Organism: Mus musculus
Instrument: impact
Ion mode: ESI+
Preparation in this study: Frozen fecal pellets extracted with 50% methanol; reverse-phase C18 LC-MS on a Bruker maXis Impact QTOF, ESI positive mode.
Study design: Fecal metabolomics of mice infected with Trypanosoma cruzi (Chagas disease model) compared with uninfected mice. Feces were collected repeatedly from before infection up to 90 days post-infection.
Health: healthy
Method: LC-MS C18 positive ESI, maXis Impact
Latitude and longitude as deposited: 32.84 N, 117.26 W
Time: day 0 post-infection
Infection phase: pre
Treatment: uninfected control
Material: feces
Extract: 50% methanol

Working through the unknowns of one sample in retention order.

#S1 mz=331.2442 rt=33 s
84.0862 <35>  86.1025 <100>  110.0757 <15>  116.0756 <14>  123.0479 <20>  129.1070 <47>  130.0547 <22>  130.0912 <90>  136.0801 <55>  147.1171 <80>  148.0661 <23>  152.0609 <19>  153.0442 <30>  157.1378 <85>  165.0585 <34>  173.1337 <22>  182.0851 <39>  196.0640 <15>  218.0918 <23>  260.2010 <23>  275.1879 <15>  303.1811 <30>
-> Formula: undetermined. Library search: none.

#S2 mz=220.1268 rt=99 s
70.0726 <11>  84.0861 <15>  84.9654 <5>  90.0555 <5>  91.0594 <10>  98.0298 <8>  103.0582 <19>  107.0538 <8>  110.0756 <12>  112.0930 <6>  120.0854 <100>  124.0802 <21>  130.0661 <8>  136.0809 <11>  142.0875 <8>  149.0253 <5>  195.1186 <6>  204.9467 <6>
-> Formula: undetermined. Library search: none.

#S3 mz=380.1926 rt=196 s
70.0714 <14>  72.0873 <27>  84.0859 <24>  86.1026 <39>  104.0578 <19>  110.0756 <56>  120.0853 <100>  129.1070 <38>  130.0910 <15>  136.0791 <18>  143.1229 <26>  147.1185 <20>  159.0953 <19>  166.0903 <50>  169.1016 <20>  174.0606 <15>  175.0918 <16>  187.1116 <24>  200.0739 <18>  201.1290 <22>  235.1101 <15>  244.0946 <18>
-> Formula: undetermined. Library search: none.

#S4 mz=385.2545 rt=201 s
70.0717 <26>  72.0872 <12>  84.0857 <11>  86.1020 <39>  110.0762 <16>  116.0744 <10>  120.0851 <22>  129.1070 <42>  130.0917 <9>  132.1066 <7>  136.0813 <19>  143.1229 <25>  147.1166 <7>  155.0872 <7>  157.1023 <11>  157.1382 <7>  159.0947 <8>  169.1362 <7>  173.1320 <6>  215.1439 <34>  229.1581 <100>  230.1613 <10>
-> Formula: undetermined. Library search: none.

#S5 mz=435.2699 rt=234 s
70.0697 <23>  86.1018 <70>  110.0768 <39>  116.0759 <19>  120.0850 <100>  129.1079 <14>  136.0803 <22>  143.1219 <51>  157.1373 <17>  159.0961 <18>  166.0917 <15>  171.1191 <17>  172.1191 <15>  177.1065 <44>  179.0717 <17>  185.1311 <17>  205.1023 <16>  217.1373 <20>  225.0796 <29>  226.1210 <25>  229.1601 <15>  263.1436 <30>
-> Formula: undetermined. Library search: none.
